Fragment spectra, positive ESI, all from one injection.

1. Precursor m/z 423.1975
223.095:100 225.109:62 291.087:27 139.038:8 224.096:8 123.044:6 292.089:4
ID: Tentative composition C20H32NaO8+. A better scan would help confirm this. Estimated probability 0.67. It comes off at 82 s.
Fragment ions: m/z 123.044 C7H7O2+; m/z 139.038 C7H7O3+; m/z 223.095 C10H16NaO4+; m/z 225.109 C10H18NaO4+

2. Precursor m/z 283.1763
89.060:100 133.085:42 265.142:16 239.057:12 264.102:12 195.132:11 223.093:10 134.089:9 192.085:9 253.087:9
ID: [M+H]+ of C12H26O7; best candidate, uncertain: Hexaethylene glycol, OCCOCCOCCOCCOCCOCCO. A better scan would help confirm this. Estimated probability 0.52. It comes off at 100 s.
Fragment ions: m/z 89.060 C4H9O2+; m/z 133.085 C6H13O3+
Structure candidates for C12H26O7 [M+H]+, most likely first: Hexaethylene glycol, OCCOCCOCCOCCOCCOCCO (52%); none of these (48%)

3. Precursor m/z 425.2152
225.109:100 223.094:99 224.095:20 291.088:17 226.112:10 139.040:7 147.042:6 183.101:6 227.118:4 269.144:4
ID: Ion C20H34NaO8+, likely [M+Na]+ of C20H34O8; structure open. Estimated probability 0.79. It comes off at 75 s.
Fragment ions: m/z 147.042 C7H8NaO2+; m/z 183.101 C10H15O3+; m/z 223.094 C10H16NaO4+; m/z 225.109 C10H18NaO4+

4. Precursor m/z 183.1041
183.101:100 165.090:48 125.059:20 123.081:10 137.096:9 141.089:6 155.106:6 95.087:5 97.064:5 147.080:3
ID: Ion C10H15O3+, likely [M+H]+ of C10H14O3; structure open. Estimated probability 0.85. It comes off at 78 s.
Fragment ions: m/z 97.064 C6H9O+ (loss of C4H6O2); m/z 123.081 C8H11O+ (loss of C2H4O2); m/z 125.059 C7H9O2+ (loss of C3H6O); m/z 137.096 C9H13O+ (loss of CH2O2); m/z 147.080 C10H11O+ (loss of 2 H2O); m/z 155.106 C9H15O2+ (loss of CO); m/z 165.090 C10H13O2+ (loss of H2O); m/z 183.101 C10H15O3+ (precursor)

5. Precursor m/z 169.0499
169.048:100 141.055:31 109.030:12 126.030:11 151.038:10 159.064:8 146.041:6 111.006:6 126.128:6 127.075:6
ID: Ion C8H9O4+, likely [M+H]+ of C8H8O4; structure open. It comes off at 80 s.

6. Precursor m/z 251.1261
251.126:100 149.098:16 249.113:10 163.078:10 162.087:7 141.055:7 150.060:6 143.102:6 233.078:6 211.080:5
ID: Tentative composition C12H20NaO4+. A better scan would help confirm this. It comes off at 102 s.

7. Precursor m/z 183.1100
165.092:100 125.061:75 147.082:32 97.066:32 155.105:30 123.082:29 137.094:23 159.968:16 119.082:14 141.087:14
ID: Not annotated. It comes off at 73 s.

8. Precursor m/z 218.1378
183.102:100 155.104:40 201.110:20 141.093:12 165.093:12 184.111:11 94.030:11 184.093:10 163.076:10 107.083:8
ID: Tentative composition C10H20NO4+. Estimated probability 0.82. It comes off at 75 s.
Fragment ions: m/z 94.030 C5H4NO+; m/z 183.102 C10H15O3+ (loss of H2O + NH3)

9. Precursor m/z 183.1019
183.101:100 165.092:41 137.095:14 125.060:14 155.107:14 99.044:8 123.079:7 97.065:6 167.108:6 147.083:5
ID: Ion formula C10H15O3+; adduct and structure open. A better scan would help confirm this. It comes off at 79 s.

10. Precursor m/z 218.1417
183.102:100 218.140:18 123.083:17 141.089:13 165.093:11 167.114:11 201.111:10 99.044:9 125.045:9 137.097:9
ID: Not annotated. It comes off at 74 s.

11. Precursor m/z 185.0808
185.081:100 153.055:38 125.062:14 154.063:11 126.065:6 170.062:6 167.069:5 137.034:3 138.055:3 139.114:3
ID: Ion C9H13O4+, likely [M+H]+ of C9H12O4; structure open. Estimated probability 0.79. It comes off at 103 s.
Fragment ions: m/z 153.055 C8H9O3+ (loss of CH4O); m/z 154.063 C8H10O3+•; m/z 167.069 C9H11O3+ (loss of H2O); m/z 185.081 C9H13O4+ (precursor)
Structure candidates for C9H12O4 [M+H]+, most likely first: 2,4,5-trimethoxyphenol, COc1cc(OC)c(OC)cc1O (10%); 3,4,5-Trimethoxyphenol, COc1cc(O)cc(OC)c1OC (9%); 2,3,5-trimethoxyphenol, COc1cc(O)c(OC)c(OC)c1 (8%); none of these (73%)

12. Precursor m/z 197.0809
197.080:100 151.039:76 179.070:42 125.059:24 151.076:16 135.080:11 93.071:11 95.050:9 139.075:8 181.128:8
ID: Ion C10H13O4+, likely [M+H]+ of C10H12O4; structure open. Estimated probability 0.83. It comes off at 110 s.
Fragment ions: m/z 95.050 C6H7O+; m/z 125.059 C7H9O2+ (loss of C3H4O2); m/z 135.080 C9H11O+ (loss of CH2O3); m/z 139.075 C8H11O2+ (loss of C2H2O2); m/z 151.039 C8H7O3+ (loss of C2H6O); m/z 151.076 C9H11O2+ (loss of CH2O2); m/z 179.070 C10H11O3+ (loss of H2O); m/z 197.080 C10H13O4+ (precursor)

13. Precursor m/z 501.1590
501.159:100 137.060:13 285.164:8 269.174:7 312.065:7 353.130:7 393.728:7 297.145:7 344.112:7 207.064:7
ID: Tentative composition C20H30NaO13+. A better scan would help confirm this. It comes off at 102 s.

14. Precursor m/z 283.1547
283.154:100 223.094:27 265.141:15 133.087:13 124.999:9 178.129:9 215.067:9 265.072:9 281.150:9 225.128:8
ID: Tentative composition C15H23O5+. A better scan would help confirm this. It comes off at 83 s.

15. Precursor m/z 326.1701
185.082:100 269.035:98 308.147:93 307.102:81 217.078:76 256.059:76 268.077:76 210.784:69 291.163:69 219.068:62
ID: Tentative composition C15H24N3O5+. The call may need more than this one scan. It comes off at 108 s.
